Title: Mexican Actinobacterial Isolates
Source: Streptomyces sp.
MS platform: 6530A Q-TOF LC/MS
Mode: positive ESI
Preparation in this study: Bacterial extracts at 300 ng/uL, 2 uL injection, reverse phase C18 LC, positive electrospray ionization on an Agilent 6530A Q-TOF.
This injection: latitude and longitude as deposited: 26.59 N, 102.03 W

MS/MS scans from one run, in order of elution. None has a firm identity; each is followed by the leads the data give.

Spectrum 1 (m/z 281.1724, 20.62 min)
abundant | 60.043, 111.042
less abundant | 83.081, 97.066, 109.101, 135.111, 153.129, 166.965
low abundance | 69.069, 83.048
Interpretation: Fragments with one fitting formula: 69.069 C5H9+, 60.043 C2H6NO+. Candidate ion formulas, none certain: C11H25N2O6+ 0.17. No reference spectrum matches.

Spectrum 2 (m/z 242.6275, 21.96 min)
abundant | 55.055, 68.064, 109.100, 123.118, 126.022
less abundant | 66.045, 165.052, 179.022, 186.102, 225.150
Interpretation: Formula: undetermined. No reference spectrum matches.

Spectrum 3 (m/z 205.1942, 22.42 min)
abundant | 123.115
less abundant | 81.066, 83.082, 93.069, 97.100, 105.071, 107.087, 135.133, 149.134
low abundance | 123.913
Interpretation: Ion formula C15H25+; adduct and structure open. Much of the strong signal is not assigned to this ion.

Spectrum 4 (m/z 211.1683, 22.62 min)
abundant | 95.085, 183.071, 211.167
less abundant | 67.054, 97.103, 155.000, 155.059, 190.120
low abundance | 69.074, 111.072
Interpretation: Ion formula C13H23O2+; adduct and structure open. This scan alone may not settle the call.

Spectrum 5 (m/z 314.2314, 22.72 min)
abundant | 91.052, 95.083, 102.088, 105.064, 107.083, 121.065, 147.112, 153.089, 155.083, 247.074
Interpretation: Best ion formula, uncertain: C17H32NO4+. This scan alone may not settle the call. Much of the strong signal is not assigned to this ion.

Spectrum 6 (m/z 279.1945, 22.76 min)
abundant | 145.102 [C11H13+]
less abundant | 81.067, 83.046, 95.048 [C6H7O+], 95.080, 107.085 [C8H11+], 147.118 [C11H15+], 211.059, 231.173 [C16H23O+ (loss of CH4O2)], 243.163
Interpretation: Best ion formula, uncertain: C17H27O3+.
Ranked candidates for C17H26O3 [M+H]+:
  CC(=O)OC1C(C)C(C)C2CCC3CC(=O)CCC3C21 (0.18)
  CC(=O)OC1CC2C3CCC(=O)C(C)C3CCC2(C)C1 (0.06)
  CC(=O)OC1CCC2C3CCC(=O)C(C)C3CCC12C (0.04)
  none of these (0.72)

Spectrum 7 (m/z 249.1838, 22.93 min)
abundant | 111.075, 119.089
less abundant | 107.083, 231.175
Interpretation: Best ion formula, uncertain: C14H26NaO2+. This ion alone may not settle the call. Much of the strong signal is not assigned to this ion.

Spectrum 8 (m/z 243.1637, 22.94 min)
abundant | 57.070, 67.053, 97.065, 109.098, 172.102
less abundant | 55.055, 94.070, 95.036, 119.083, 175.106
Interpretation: Fragments with one fitting formula: 57.070 C4H9+, 55.055 C4H7+. Formula: undetermined. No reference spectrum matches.

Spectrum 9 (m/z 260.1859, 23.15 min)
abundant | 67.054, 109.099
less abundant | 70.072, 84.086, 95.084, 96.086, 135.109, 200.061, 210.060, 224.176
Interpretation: Best ion formula, uncertain: C13H26NO4+. Much of the strong signal is not assigned to this ion.

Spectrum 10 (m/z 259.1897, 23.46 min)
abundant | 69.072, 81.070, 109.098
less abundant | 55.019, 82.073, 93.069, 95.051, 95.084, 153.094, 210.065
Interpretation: Best ion formula, uncertain: C14H27O4+. This scan alone may not settle the call. Much of the strong signal is not assigned to this ion.

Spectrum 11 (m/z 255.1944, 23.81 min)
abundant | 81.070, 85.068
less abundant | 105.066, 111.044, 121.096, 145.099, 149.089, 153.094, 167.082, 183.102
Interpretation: Best ion formula, uncertain: C15H27O3+. Much of the strong signal is not assigned to this ion.

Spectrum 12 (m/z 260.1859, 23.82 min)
abundant | 57.072 [C4H9+], 127.110 [C8H15O+]
less abundant | 67.056, 71.051 [C4H7O+], 99.039, 131.086 [C10H11+], 182.066
low abundance | 77.033, 82.042
Interpretation: Best ion formula, uncertain: C13H26NO4+.

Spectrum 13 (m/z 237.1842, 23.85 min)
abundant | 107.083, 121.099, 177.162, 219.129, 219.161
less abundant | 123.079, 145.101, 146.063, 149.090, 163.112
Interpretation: Best ion formula, uncertain: C15H25O2+. Much of the strong signal is not assigned to this ion.

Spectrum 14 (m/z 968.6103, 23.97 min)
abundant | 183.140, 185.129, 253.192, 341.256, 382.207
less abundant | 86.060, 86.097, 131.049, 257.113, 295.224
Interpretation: Fragments with one fitting formula: 86.097 C5H12N+, 86.060 C4H8NO+. Possible markers: 86.097 (leucine or isoleucine immonium). Formula: undetermined. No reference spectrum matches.

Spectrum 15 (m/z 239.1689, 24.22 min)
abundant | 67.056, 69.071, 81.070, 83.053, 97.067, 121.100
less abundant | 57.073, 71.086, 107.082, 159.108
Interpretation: Formula: undetermined. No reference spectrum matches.

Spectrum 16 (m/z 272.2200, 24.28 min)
abundant | 67.053 [C5H7+], 81.071 [C6H9+], 83.083, 93.069 [C7H9+], 95.084 [C7H11+], 123.118 [C9H15+], 208.203 [C14H26N+ (loss of CH2O2 + H2O)]
less abundant | 55.053 [C4H7+], 236.200 [C15H26NO+ (loss of 2 H2O)], 237.178
Interpretation: Best ion formula, uncertain: C15H30NO3+.

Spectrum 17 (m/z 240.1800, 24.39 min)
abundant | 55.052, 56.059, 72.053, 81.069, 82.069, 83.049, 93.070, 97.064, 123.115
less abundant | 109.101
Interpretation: Formula: undetermined. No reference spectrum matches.

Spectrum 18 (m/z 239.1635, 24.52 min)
abundant | 57.069 [C4H9+], 93.068 [C7H9+], 99.044 [C5H7O2+], 105.066, 123.117 [C9H15+]
less abundant | 71.050 [C4H7O+], 81.069 [C6H9+], 83.084 [C6H11+], 95.082, 133.067
Interpretation: Best ion formula, uncertain: C14H23O3+.

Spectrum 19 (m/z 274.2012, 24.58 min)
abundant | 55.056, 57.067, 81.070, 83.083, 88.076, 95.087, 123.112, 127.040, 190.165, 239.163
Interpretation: Mass differences fit H2O + NH3 to 239.163. Fragments with one fitting formula: 95.087 C7H11+, 88.076 C4H10NO+. Formula: undetermined. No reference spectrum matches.

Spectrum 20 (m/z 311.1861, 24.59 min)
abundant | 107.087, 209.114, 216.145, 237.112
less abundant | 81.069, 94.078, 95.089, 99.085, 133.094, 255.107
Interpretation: Fragments with one fitting formula: 107.087 C8H11+. Formula: undetermined. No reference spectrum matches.

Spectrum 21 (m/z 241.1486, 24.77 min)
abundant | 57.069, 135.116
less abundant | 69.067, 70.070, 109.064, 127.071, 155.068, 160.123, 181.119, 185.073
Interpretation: Fragments with one fitting formula: 57.069 C4H9+. Formula: undetermined. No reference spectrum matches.

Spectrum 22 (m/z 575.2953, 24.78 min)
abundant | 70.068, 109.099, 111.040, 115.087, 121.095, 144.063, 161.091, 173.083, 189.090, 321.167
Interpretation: Fragments with one fitting formula: 115.087 C5H11N2O+. Formula: undetermined. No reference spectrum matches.

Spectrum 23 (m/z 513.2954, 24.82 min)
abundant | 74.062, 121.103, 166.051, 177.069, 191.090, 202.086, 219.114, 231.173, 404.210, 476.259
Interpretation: Fragments with one fitting formula: 121.103 C9H13+, 74.062 C3H8NO+. Formula: undetermined. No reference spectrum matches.

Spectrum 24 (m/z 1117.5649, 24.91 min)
abundant | 109.100 [C8H13+], 243.228, 299.257 [C18H35O3+]
less abundant | 57.069 [C4H9+], 71.084 [C5H11+], 81.067, 95.088, 97.102 [C7H13+], 103.074 [C5H11O2+], 111.112
Interpretation: Tentatively the lipid LPI 15:0 (C24H47O12P, [2M+H]+). This ion alone may not settle the call.

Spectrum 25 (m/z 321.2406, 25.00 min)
abundant | 58.065, 81.068, 95.082, 105.065, 157.096, 163.149 [C12H19+], 261.220
less abundant | 149.128, 169.098, 275.236 [C17H32NaO+ (loss of CH2O2)]
Interpretation: Best ion formula, uncertain: C18H34NaO3+. This ion alone may not settle the call.

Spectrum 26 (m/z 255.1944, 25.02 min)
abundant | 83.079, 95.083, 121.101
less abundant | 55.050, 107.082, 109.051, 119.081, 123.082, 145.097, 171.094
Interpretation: Best ion formula, uncertain: C15H27O3+. Much of the strong signal is not assigned to this ion.

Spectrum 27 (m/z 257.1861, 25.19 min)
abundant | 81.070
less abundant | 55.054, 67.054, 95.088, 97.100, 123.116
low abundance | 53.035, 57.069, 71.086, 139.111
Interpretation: Fragments with one fitting formula: 97.100 C7H13+, 71.086 C5H11+, 57.069 C4H9+, 55.054 C4H7+. Candidate ion formulas, none certain: C13H25N2O3+ 0.45. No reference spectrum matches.

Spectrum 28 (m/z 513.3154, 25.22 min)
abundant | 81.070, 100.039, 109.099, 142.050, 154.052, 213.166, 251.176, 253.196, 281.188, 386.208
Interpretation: Candidate ion formulas, none certain: C30H45N2O3S+ 0.08. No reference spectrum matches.

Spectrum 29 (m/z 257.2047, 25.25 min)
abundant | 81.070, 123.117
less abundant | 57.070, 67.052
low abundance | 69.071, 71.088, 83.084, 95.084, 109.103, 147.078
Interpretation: Fragments with one fitting formula: 109.103 C8H13+, 83.084 C6H11+, 69.071 C5H9+, 57.070 C4H9+. Candidate ion formulas, none certain: C14H29N2S+ 0.29. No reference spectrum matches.

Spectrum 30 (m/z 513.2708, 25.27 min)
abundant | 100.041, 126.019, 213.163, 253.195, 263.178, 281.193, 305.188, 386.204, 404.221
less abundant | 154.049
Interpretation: Fragments with one fitting formula: 100.041 C4H6NO2+. Formula: undetermined. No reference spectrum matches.

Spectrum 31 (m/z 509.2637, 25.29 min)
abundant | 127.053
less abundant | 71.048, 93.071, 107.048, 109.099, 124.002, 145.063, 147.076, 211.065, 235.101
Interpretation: Fragments with one fitting formula: 93.071 C7H9+. Formula: undetermined. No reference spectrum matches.

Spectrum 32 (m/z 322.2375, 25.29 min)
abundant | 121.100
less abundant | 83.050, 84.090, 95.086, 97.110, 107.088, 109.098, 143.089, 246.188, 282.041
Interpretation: Best ion formula, uncertain: C19H32NO3+. Much of the strong signal is not assigned to this ion.

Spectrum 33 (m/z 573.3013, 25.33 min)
abundant | 57.068 [C4H9+], 69.072, 85.101 [C6H13+], 313.275 [C19H37O3+]
less abundant | 57.034 [C3H5O+], 71.086 [C5H11+], 81.068 [C6H9+], 83.085 [C6H11+], 97.099, 109.101 [C8H13+]
Interpretation: Probably LPI 16:0, C25H49O12P, as [M+H]+.

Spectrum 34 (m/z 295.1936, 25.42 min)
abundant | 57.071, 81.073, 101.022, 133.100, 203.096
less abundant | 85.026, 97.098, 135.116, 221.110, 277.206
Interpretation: Best ion formula, uncertain: C17H27O4+. This scan alone may not settle the call. Much of the strong signal is not assigned to this ion.
